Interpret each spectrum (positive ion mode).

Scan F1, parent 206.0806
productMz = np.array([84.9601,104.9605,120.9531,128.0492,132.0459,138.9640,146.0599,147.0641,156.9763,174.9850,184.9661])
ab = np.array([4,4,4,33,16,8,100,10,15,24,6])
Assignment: Tentative composition C11H12NO3+. A better scan would help confirm this. Confidence 0.72. Retention 241 s.
Peak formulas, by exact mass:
  146.0599 C9H8NO+ (loss of C2H4O2)
  128.0492 C9H6N+ (loss of C2H6O3)

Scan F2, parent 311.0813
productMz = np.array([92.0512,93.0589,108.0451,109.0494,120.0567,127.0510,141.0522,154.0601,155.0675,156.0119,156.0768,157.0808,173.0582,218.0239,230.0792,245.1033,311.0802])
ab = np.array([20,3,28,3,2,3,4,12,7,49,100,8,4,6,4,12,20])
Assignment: [M+H]+ of C12H14N4O4S, probably Sulfadimethoxine, COc1cc(NS(=O)(=O)c2ccc(N)cc2)nc(OC)n1. Likely class: Benzene and substituted derivatives. Confidence 0.79. Retention 259 s.
Ranked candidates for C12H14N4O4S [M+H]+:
  Sulfadimethoxine, COc1cc(NS(=O)(=O)c2ccc(N)cc2)nc(OC)n1 79%
  sulphamoprine, COc1cc(OC)nc(NS(=O)(=O)c2ccc(N)cc2)n1 9%
  Sulfadoxine, COc1ncnc(NS(=O)(=O)c2ccc(N)cc2)c1OC 5%
  something else 7%
Peak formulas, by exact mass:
  311.0802 C12H15N4O4S+ precursor
  245.1033 C12H13N4O2+ (loss of H2O2S)
  218.0239 C6H8N3O4S+ (loss of C6H7N)
  156.0768 C6H10N3O2+
  156.0119 C6H6NO2S+
  108.0451 C6H6NO+

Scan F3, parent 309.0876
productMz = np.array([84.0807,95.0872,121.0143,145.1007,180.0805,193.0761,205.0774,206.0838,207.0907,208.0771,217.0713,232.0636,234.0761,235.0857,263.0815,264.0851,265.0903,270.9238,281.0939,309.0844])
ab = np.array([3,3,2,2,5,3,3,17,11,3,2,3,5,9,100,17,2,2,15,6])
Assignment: [M+H]+ of C17H12N2O4, probably Flazin, O=C(O)c1cc2c([nH]c3ccccc32)c(-c2ccc(CO)o2)n1. Likely class: Harmala alkaloids. Confidence 0.81. Retention 271 s.
Ranked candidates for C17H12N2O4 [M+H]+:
  Flazin, O=C(O)c1cc2c([nH]c3ccccc32)c(-c2ccc(CO)o2)n1 81%
  something else 19%
Peak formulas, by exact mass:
  309.0844 C17H13N2O4+ precursor
  263.0815 C16H11N2O2+ (loss of CH2O2)
  235.0857 C15H11N2O+ (loss of C2H2O3)
  207.0907 C14H11N2+
  206.0838 C14H10N2+•
  180.0805 C13H10N+

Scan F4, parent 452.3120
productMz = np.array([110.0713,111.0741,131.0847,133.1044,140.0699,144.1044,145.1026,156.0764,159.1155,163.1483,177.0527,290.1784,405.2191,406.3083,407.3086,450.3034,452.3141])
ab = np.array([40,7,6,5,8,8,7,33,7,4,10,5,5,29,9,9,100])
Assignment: Ion C24H42N3O5+, likely [M+H]+ of C24H41N3O5; structure open. A better scan would help confirm this. Confidence 0.76. Retention 281 s.
Ranked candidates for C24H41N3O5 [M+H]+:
  O=C(O)CCCCCCCCCCCCCCCCC(=O)NC(Cc1cnc[nH]1)C(=O)O (in silico) 9%
  O=C(CCCCCCCC1OC1CCCCCCCCO)NC(Cc1cnc[nH]1)C(=O)O (in silico) 5%
  something else 86%
Peak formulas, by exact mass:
  452.3141 C24H42N3O5+ precursor
  406.3083 C23H40N3O3+ (loss of CH2O2)
  177.0527 C8H7N3O2+•
  163.1483 C12H19+
  156.0764 C6H10N3O2+
  140.0699 C7H10NO2+
  131.0847 C10H11+
  110.0713 C5H8N3+

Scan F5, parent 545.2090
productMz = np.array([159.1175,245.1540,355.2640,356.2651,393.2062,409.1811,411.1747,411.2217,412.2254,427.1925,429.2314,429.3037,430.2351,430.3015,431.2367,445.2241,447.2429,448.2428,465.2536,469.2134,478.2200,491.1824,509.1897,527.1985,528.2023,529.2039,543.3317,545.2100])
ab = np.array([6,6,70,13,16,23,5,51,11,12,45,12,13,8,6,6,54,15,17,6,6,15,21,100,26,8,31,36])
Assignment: Ranked ion formulas (unconfirmed): C23H37N4O7S2+ 0.08. Losses from the precursor: H2O to 527.1985, 2 H2O to 509.1897, SO3 to 465.2536. Fragments with one fitting formula: 159.1175 C12H15+. Retention 299 s.

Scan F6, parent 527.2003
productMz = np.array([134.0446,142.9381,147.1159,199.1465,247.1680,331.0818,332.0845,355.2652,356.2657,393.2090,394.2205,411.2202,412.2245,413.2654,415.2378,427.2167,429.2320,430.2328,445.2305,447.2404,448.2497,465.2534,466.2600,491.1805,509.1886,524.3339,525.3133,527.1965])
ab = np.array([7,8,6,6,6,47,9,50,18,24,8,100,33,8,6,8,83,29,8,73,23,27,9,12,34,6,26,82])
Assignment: Losses from the precursor: H2O to 509.1886, 2 H2O to 491.1805. Retention 302 s.

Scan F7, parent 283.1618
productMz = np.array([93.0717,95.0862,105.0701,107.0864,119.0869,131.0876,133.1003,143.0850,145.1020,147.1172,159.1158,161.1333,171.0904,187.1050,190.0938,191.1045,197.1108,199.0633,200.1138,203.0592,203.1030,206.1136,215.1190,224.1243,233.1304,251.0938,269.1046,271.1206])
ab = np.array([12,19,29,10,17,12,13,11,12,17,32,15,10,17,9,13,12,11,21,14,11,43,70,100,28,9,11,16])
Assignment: Fragments with one fitting formula: 95.0862 C7H11+. Retention 310 s.

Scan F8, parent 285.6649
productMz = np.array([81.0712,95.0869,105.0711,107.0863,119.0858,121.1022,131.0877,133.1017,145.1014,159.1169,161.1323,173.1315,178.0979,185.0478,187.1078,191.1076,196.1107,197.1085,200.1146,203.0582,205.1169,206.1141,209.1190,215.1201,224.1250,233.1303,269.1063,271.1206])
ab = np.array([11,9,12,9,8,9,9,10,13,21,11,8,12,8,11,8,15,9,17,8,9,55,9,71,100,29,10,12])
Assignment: No annotation. Retention 312 s.

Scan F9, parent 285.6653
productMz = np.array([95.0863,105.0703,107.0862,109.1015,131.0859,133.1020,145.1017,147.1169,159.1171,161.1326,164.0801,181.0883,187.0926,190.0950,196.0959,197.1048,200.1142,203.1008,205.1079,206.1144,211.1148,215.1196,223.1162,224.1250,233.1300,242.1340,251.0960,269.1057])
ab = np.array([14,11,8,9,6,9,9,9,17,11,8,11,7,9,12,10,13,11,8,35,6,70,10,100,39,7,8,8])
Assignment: No annotation. Retention 319 s.

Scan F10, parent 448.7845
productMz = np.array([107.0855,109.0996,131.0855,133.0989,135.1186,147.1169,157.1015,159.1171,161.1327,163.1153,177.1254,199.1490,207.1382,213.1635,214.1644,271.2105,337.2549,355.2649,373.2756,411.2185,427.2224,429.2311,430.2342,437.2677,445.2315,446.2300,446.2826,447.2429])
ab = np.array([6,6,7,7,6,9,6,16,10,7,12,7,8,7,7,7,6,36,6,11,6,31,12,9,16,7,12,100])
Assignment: Fragments with one fitting formula: 161.1327 C12H17+, 159.1171 C12H15+, 157.1015 C12H13+, 147.1169 C11H15+, 131.0855 C10H11+, 107.0855 C8H11+. Retention 319 s.

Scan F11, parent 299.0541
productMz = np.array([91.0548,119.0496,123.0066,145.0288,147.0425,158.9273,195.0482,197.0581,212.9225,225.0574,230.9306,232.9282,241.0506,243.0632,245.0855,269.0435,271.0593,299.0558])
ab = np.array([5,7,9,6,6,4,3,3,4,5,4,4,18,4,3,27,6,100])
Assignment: Ion C16H11O6+, likely [M+H]+ of C16H10O6; structure open. A better scan would help confirm this. Confidence 0.81. Retention 324 s.
Ranked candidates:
  Irilone, O=c1c(-c2ccc(O)cc2)coc2cc3c(c(O)c12)OCO3 as [M+H]+ 25%
  5-hydroxypseudobaptigenin, O=c1c(-c2ccc3c(c2)OCO3)coc2cc(O)cc(O)c12 as [M+H]+ 11%
  O=c1c(-c2cc3c(cc2O)OCO3)coc2cc(O)ccc12 as [M+H]+ 6%
  2-(1,3-benzodioxol-5-yl)chromenylium-3,5,7-triol, Oc1cc(O)c2cc(O)c(-c3ccc4c(c3)OCO4)[o+]c2c1 as [M]+ 5%
  3-(1,3-benzodioxol-5-yl)-6,7-dihydroxychromen-4-one, O=c1c(-c2ccc3c(c2)OCO3)coc2cc(O)c(O)cc12 as [M+H]+ 4%
  something else 49%
Peak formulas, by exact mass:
  299.0558 C16H11O6+ precursor
  271.0593 C15H11O5+ (loss of CO)
  269.0435 C15H9O5+ (loss of CH2O)
  241.0506 C14H9O4+ (loss of C2H2O2)
  145.0288 C9H5O2+
  119.0496 C8H7O+

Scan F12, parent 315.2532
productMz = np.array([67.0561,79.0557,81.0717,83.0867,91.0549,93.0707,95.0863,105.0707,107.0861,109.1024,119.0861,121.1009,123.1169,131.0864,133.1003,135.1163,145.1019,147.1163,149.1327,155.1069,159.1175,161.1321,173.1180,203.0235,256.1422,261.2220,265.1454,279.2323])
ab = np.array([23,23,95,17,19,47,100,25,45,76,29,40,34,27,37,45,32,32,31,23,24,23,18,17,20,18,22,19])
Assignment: Ion C18H35O4+, likely [M+H]+ of C18H34O4; structure open. Confidence 0.88. Retention 354 s.
Ranked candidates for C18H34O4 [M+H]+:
  18-hydroxy-(9,10)-epoxy-octadecanoate, O=C(O)CCCCCCCC1OC1CCCCCCCCO 11%
  something else 89%
Peak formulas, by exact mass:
  279.2323 C18H31O2+ (loss of 2 H2O)
  261.2220 C18H29O+ (loss of 3 H2O)
  173.1180 C9H17O3+
  161.1321 C12H17+
  159.1175 C12H15+
  155.1069 C9H15O2+
  149.1327 C11H17+
  147.1163 C11H15+
  145.1019 C11H13+
  135.1163 C10H15+
  133.1003 C10H13+
  131.0864 C10H11+
  123.1169 C9H15+
  121.1009 C9H13+
  119.0861 C9H11+
  107.0861 C8H11+
  105.0707 C8H9+
  95.0863 C7H11+
  93.0707 C7H9+
  91.0549 C7H7+

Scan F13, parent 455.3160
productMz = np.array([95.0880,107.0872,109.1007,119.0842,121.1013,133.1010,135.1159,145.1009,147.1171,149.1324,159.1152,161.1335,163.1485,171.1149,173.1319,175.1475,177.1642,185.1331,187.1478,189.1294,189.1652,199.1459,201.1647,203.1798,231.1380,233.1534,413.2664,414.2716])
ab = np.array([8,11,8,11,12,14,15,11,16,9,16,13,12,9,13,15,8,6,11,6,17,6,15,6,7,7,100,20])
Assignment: Tentative composition C29H43O4+. A better scan would help confirm this. Retention 359 s.

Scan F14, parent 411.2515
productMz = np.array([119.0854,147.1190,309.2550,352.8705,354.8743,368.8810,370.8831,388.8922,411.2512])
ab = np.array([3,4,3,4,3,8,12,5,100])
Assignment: The ion is C24H36NaO4+. A better scan would help confirm this. Retention 364 s.

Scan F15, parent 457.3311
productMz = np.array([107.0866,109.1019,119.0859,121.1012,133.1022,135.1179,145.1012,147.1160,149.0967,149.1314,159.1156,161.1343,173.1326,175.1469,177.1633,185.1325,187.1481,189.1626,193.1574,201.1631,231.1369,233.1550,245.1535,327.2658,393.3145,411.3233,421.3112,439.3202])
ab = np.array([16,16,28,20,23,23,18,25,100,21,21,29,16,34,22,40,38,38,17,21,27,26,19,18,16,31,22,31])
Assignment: Ion C29H45O4+, likely [M+H]+ of C29H44O4; structure open. Confidence 0.85. Retention 395 s.
Ranked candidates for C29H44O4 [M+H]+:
  30-Norhederagenin, C=C1CCC2(C(=O)O)CCC3(C)C(=CCC4C5(C)CCC(O)C(C)(CO)C5CCC43C)C2C1 9%
  CC(C)=CCCC1=C2C(CC3(C)C2CC(O)C2C4(C)CCC(O)C(C)C4CCC23C)OC1=O 4%
  something else 87%
Peak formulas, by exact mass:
  439.3202 C29H43O3+ (loss of H2O)
  421.3112 C29H41O2+ (loss of 2 H2O)
  393.3145 C28H41O+ (loss of CH2O2 + H2O)
  245.1535 C16H21O2+
  231.1369 C15H19O2+
  201.1631 C15H21+
  187.1481 C14H19+
  185.1325 C14H17+
  177.1633 C13H21+
  173.1326 C13H17+
  149.0967 C10H13O+
  147.1160 C11H15+
  145.1012 C11H13+
  133.1022 C10H13+
  121.1012 C9H13+
  119.0859 C9H11+
  109.1019 C8H13+

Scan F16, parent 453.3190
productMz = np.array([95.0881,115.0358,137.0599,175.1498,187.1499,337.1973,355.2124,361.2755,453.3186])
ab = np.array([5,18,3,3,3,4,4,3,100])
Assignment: Tentative composition C24H46NaO6+. Confidence 0.68. Retention 426 s.
Peak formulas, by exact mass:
  453.3186 C24H46NaO6+ precursor
  361.2755 C23H37O3+ (loss of CH9NaO3)
  337.1973 C17H30NaO5+
  137.0599 C8H9O2+
  115.0358 C3H8NaO3+

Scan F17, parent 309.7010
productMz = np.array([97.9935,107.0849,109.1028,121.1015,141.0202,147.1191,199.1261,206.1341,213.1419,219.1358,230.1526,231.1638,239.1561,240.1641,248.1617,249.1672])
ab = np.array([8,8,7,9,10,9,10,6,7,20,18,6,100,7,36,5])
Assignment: Fragments with one fitting formula: 107.0849 C8H11+. Retention 446 s.

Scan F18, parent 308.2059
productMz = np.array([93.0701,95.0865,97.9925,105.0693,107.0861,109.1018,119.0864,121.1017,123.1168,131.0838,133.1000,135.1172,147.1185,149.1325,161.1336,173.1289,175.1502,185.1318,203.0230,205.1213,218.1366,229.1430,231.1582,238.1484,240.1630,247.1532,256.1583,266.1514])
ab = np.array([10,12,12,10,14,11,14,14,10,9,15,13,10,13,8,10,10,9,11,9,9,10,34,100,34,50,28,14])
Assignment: Fragments with one fitting formula: 149.1325 C11H17+, 135.1172 C10H15+, 123.1168 C9H15+, 121.1017 C9H13+, 119.0864 C9H11+, 109.1018 C8H13+, 107.0861 C8H11+, 105.0693 C8H9+, 93.0701 C7H9+. Retention 454 s.

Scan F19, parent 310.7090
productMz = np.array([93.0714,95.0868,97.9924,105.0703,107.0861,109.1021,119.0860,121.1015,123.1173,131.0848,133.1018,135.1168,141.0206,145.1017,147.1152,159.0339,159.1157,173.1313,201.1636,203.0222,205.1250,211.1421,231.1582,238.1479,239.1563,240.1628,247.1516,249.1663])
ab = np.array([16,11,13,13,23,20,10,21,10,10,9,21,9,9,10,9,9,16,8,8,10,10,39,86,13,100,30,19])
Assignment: Fragments with one fitting formula: 107.0861 C8H11+, 105.0703 C8H9+. Retention 455 s.

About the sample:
Organism: Mus musculus
Mass spectrometer: maXis
Study design: Mouse samples analysed by C18 reversed-phase LC-MS/MS in 96-well plate format as part of a SEED project.
Preparation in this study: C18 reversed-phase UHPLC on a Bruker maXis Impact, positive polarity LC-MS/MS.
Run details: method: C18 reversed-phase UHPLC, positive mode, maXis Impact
Project: SEED - select analysis files
